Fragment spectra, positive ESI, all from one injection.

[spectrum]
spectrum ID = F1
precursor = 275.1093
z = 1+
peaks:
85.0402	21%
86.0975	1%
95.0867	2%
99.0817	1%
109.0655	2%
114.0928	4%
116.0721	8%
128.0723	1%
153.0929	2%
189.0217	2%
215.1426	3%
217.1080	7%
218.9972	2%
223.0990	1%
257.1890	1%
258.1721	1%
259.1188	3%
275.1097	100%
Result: Tentative composition C10H20NaO7+. This scan alone may not settle the call. Observed at 65 s.

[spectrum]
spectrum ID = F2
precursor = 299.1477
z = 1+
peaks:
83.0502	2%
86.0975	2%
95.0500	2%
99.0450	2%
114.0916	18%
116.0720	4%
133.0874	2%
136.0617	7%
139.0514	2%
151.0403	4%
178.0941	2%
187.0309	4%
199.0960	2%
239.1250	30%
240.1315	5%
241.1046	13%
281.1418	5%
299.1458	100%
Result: Tentative composition C13H24NaO6+. This scan alone may not settle the call. Observed at 66 s.

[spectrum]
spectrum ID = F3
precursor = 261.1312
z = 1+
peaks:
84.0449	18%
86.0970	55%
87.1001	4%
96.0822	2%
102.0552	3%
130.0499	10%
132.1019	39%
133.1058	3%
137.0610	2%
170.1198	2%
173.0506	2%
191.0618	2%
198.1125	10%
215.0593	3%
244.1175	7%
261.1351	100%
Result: By mass alone: 132.1019 C6H14NO2+, 102.0552 C4H8NO2+, 86.0970 C5H12N+, 84.0449 C4H6NO+. Possible markers: 86.0970 (leucine or isoleucine immonium), 84.0449 (glutamate or glutamine fragment). Observed at 67 s.

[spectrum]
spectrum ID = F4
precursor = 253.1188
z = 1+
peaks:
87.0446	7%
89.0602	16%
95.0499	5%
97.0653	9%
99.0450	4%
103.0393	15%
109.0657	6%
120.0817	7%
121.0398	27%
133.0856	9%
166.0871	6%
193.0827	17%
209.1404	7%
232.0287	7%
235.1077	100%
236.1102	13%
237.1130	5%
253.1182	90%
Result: Ion C12H17N2O4+, likely [M+H]+ of C12H16N2O4; structure open. (p = 0.73). Observed at 69 s.
Peaks:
m/z 87.0446 C4H7O2+
m/z 89.0602 C4H9O2+
m/z 95.0499 C6H7O+
m/z 97.0653 C6H9O+
m/z 99.0450 C5H7O2+
m/z 103.0393 C4H7O3+
m/z 109.0657 C7H9O+
m/z 120.0817 C8H10N+
m/z 121.0398 C6H5N2O+
m/z 133.0856 C6H13O3+
m/z 166.0871 C9H12NO2+ (loss of C3H5NO2)
m/z 235.1077 C12H15N2O3+ (loss of H2O)
m/z 253.1182 C12H17N2O4+ precursor

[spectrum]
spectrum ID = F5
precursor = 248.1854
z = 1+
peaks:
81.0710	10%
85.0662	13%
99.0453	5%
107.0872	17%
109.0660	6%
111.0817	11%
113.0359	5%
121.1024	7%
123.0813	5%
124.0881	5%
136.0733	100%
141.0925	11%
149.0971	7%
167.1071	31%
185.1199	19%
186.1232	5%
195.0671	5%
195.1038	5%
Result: Tentative composition C12H26NO4+. (p = 0.56). Observed at 70 s.
Peaks:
m/z 149.0971 C10H13O+ (loss of C2H13NO3)
m/z 167.1071 C10H15O2+ (loss of C2H11NO2)

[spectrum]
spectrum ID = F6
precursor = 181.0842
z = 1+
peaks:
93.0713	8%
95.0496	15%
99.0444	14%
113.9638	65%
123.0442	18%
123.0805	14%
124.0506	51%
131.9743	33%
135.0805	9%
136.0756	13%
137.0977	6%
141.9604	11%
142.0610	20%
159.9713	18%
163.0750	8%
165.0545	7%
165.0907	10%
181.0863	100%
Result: Ion C10H13O3+, likely [M+H]+ of C10H12O3; structure open. Observed at 69 s.

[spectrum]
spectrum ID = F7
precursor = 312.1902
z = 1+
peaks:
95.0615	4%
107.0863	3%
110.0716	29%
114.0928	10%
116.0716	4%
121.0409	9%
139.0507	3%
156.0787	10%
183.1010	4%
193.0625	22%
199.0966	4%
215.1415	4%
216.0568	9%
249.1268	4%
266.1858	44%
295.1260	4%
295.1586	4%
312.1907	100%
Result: Ion C15H26N3O4+, likely [M+H]+ of C15H25N3O4; structure open. Class: Carboxylic acids and derivatives. (p = 0.74). Observed at 69 s.
Chance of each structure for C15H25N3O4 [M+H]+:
7% O=C(CCCCCCCCO)NC(Cc1cnc[nH]1)C(=O)O (in silico)
3% CC(O)CCCCCCC(=O)NC(Cc1cnc[nH]1)C(=O)O (in silico)
90% none of these
Peaks:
m/z 107.0863 C8H11+
m/z 110.0716 C5H8N3+
m/z 116.0716 C5H10NO2+
m/z 139.0507 C6H7N2O2+
m/z 183.1010 C10H15O3+
m/z 199.0966 C10H15O4+
m/z 266.1858 C14H24N3O2+ (loss of CH2O2)
m/z 312.1907 C15H26N3O4+ precursor

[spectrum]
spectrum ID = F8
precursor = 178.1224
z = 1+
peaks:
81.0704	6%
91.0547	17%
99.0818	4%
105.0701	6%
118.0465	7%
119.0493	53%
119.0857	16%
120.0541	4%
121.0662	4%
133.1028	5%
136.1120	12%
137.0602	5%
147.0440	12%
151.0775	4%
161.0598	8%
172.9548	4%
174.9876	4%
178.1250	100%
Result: Neutral losses: C2H2O to 136.1120, C3H9N to 119.0493. Candidate ion formulas, none certain: C11H16NO+ (43% of fragment height). If right, neutral C11H15NO, [M+H]+. If C11H16NO+: fragment formulas: 136.1120 C9H14N+, 119.0857 C9H11+, 119.0493 C8H7O+, 105.0701 C8H9+, 91.0547 C7H7+, 81.0704 C6H9+. Observed at 66 s.

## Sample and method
Listed for the study as a whole: Homo sapiens, environmental samples
Instrument: Orbitrap (Q-Exactive)
Preparation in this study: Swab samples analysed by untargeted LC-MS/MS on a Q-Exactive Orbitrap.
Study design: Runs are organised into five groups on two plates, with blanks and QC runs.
Material: swab
MassIVE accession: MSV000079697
